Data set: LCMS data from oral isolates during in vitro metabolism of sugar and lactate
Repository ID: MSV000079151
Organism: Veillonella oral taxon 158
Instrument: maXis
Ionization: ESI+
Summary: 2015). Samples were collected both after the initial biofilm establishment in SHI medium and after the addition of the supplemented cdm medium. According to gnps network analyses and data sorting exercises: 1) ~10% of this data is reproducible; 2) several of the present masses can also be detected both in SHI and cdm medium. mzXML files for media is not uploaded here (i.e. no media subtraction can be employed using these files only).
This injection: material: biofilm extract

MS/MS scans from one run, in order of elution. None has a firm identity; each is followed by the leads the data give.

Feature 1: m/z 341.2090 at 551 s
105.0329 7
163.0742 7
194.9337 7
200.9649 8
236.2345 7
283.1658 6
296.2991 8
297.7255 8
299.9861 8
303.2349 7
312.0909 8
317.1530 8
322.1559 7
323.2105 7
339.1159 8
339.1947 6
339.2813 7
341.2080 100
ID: Ion formula probably C22H29O3+. This scan alone may not settle the call.

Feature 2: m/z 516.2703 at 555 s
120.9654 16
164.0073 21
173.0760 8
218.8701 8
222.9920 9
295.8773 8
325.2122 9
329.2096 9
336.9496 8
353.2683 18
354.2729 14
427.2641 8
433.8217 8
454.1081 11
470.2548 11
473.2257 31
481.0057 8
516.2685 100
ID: Ion formula probably C23H44NNaO8P+. Another ion of the same compound would help confirm this.

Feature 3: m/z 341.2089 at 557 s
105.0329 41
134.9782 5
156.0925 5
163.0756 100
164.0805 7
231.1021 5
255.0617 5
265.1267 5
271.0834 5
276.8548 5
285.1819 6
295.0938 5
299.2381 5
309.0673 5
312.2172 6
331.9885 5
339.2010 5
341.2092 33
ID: Ion formula probably C22H29O3+. This scan alone may not settle the call.
